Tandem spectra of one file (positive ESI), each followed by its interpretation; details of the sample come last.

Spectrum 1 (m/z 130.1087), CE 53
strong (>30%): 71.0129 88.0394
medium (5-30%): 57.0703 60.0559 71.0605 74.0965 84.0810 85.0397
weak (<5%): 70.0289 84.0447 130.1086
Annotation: Likely formula C4H11N5 ([M+H]+, ion C4H12N5+). Much of the strong signal is not assigned to this ion. The spectrum may be mixed. Retention 360 s.

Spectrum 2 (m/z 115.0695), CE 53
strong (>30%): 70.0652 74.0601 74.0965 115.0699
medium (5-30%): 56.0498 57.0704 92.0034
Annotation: Ion formula probably C4H8N3O+. The selected precursor is its M+1 isotope peak. The spectrum may be mixed. Retention 361 s.

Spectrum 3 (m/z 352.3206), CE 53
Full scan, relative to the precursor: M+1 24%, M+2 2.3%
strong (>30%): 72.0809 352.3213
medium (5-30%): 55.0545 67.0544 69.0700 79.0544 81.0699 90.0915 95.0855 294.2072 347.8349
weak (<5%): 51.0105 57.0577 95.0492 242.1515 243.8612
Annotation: Tentatively 2-(dimethylamino)ethyl (9Z,12Z)-octadeca-9,12-dienoate, CCCCCC=CCC=CCCCCCCCC(=O)OCCN(C)C or a related isomer (C22H41NO2, [M+H]+). Class: Fatty Acyls. Retention 357 s.
Peak assignments: 352.3213 = C22H42NO2+ (precursor); 95.0855 = C7H11+; 95.0492 = C6H7O+; 90.0915 = C4H12NO+; 81.0699 = C6H9+; 79.0544 = C6H7+; 72.0809 = C4H10N+; 69.0700 = C5H9+; 67.0544 = C5H7+; 55.0545 = C4H7+
Ranked candidates for C22H41NO2 [M+H]+: 2-(dimethylamino)ethyl (9Z,12Z)-octadeca-9,12-dienoate, CCCCCC=CCC=CCCCCCCCC(=O)OCCN(C)C: 54%; N-(1-hydroxybutan-2-yl)octadeca-9,12-dienamide, CCCCCC=CCC=CCCCCCCCC(=O)NC(CC)CO: 5%; something else: 41%

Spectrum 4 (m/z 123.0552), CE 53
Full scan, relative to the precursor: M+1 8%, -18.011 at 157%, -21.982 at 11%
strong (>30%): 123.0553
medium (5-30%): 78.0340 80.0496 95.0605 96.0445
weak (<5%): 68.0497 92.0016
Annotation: Likely Nicotinamide, NC(=O)c1cccnc1 (C6H6N2O, [M+H]+). Class: Pyridines and derivatives. This scan alone may not settle the call. Retention 370 s.
Peak assignments: 123.0553 = C6H7N2O+ (precursor); 96.0445 = C5H6NO+; 95.0605 = C5H7N2+; 80.0496 = C5H6N+; 78.0340 = C5H4N+; 68.0497 = C4H6N+
Ranked candidates for C6H6N2O [M+H]+: Nicotinamide, NC(=O)c1cccnc1: 87%; something else: 13%

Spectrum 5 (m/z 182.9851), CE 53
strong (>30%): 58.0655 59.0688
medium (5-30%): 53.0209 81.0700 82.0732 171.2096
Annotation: Likely inorganic or metal-containing ion. This scan alone may not settle the call. The spectrum may be mixed. Retention 361 s.

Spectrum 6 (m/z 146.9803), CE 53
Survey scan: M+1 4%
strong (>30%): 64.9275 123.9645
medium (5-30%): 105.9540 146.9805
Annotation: Likely inorganic or metal-containing ion. Retention 370 s.

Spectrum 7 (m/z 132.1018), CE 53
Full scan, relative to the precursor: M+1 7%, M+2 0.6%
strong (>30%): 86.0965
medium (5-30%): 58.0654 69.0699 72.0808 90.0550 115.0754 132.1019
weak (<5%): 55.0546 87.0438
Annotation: Tentatively Leucine, CC(C)CC(N)C(=O)O or a related isomer (C6H13NO2, [M+H]+). Retention 364 s.
Peak assignments: 132.1019 = C6H14NO2+ (precursor); 115.0754 = C6H11O2+; 90.0550 = C3H8NO2+; 86.0965 = C5H12N+; 72.0808 = C4H10N+; 69.0699 = C5H9+; 58.0654 = C3H8N+
Ranked candidates for C6H13NO2 [M+H]+: Leucine, CC(C)CC(N)C(=O)O: 28%; Isoleucine, CCC(C)C(N)C(=O)O: 9%; something else: 63%

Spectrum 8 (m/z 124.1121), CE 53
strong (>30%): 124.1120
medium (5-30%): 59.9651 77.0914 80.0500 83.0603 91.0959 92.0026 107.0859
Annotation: Composition C8H14N+; not identified further. This scan alone may not settle the call. The spectrum may be mixed. Retention 370 s.

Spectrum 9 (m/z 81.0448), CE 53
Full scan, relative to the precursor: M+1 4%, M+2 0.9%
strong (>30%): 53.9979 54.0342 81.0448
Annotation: Likely formula C4H4N2 ([M+H]+, ion C4H5N2+). Retention 363 s.
Peak assignments: 81.0448 = C4H5N2+ (precursor); 54.0342 = C3H4N+
Ranked candidates for C4H4N2 [M+H]+: Pyrimidine, c1cncnc1: 35%; Pyrazine, c1cnccn1: 11%; Pyridazine, c1ccnnc1: 5%; something else: 49%

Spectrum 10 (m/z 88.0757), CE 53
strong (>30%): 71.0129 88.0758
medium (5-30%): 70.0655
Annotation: Composition C4H10NO+; not identified further. This scan alone may not settle the call. The spectrum may be mixed. Retention 370 s.

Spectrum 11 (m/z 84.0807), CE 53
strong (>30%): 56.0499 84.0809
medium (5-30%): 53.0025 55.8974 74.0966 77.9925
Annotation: Likely formula C5H9N ([M+H]+, ion C5H10N+). The spectrum may be mixed. Retention 367 s.

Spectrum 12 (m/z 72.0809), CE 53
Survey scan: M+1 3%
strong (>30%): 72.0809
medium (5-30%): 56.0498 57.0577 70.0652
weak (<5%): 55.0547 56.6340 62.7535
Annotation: Composition C4H10N+; not identified further. Retention 373 s.
Peak assignments: 72.0809 = C4H10N+ (precursor); 56.0498 = C3H6N+; 55.0547 = C4H7+

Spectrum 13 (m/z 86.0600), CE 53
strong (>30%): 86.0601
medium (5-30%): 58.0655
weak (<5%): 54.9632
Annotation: Composition C4H8NO+; not identified further. This scan alone may not settle the call. Retention 370 s.
Peak assignments: 86.0601 = C4H8NO+ (precursor); 58.0655 = C3H8N+
Ranked candidates for C4H7NO [M+H]+: 1,3-dimethylaziridin-2-one, CC1C(=O)N1C: 10%; 3-ethylaziridin-2-one, CCC1NC1=O: 4%; something else: 86%

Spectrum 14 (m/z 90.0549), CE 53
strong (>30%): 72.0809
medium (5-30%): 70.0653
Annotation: Composition C3H8NO2+; not identified further. Much of the strong signal is not assigned to this ion. The spectrum may be mixed. Retention 364 s.

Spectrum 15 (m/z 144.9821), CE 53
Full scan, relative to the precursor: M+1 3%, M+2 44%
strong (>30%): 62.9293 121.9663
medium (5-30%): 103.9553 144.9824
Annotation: Likely inorganic or metal-containing ion. Retention 367 s.

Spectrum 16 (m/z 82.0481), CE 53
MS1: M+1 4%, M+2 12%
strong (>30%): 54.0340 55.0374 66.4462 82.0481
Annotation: Composition C4H5N2+; not identified further. The selected precursor is its M+1 isotope peak. Retention 373 s.

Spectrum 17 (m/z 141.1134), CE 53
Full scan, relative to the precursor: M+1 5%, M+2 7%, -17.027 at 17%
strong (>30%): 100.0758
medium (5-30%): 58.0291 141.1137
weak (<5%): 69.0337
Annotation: Ion formula probably C6H13N4+. This scan alone may not settle the call. Retention 377 s.

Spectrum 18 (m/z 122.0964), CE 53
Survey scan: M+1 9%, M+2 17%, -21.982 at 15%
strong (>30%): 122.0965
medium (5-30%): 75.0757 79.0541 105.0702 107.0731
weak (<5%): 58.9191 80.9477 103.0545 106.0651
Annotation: [M+H]+ of C8H11N; best candidate, uncertain: Phenethylamine, NCCc1ccccc1. Retention 360 s.
Peak assignments: 122.0965 = C8H12N+ (precursor); 106.0651 = C7H8N+; 105.0702 = C8H9+; 79.0541 = C6H7+
Ranked candidates for C8H11N [M+H]+: Phenethylamine, NCCc1ccccc1: 56%; Phenylethylamine, CC(N)c1ccccc1: 3%; something else: 41%

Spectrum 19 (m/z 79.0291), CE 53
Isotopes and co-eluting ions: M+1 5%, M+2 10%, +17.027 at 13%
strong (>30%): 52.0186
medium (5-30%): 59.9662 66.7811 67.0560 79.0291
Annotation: Likely formula C4H2N2 ([M+H]+, ion C4H3N2+). Retention 357 s.
Peak assignments: 79.0291 = C4H3N2+ (precursor); 52.0186 = C3H2N+
Ranked candidates for C4H2N2 [M+H]+: fumaronitrile, N#CC=CC#N: 15%; something else: 85%

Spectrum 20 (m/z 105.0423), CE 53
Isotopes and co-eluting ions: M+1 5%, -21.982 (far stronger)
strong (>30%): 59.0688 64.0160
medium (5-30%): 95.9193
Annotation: Ion formula probably C4H6N2Na+. This ion alone may not settle the call. Retention 379 s.
Peak assignments: 64.0160 = C2H3NNa+

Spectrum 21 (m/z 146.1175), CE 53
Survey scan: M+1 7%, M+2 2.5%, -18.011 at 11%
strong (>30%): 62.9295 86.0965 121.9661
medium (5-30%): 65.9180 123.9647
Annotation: Composition C7H16NO2+; not identified further. Much of the strong signal is not assigned to this ion. Retention 357 s.

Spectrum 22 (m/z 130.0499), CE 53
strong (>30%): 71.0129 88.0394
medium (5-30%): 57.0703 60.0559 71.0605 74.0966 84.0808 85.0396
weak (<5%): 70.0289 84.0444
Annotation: Likely formula C5H7NO3 ([M+H]+, ion C5H8NO3+). The spectrum may be mixed. Retention 377 s.
Peak assignments: 88.0394 = C3H6NO2+; 71.0129 = C3H3O2+; 70.0289 = C3H4NO+

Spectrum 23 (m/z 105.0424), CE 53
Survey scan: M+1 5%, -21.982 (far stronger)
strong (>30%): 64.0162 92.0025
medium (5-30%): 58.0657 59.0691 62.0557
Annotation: Composition C4H6N2Na+; not identified further. This ion alone may not settle the call. Retention 357 s.

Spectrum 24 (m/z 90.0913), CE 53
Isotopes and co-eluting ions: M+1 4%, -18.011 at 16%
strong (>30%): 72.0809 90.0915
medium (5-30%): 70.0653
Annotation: Likely Dimethylethanolamine, CN(C)CCO (C4H11NO, [M+H]+). Class: Organonitrogen compounds. Retention 363 s.
Peak assignments: 90.0915 = C4H12NO+ (precursor); 72.0809 = C4H10N+
Ranked candidates for C4H11NO [M+H]+: Dimethylethanolamine, CN(C)CCO: 77%; something else: 23%

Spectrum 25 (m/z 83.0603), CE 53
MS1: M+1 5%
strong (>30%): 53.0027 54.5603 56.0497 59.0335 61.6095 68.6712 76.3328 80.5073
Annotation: Likely formula C4H6N2 ([M+H]+, ion C4H7N2+). Much of the strong signal is not assigned to this ion. Retention 366 s.

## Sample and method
Acquired on: Thermo Q Exactive Orbitrap
Study design: Tests whether hypothalamic signalling changes the gut environment. Male mice received intracerebroventricular leptin or saline, and duodenal content was profiled by metabolomics four hours later.
This injection: run type: blank
Title: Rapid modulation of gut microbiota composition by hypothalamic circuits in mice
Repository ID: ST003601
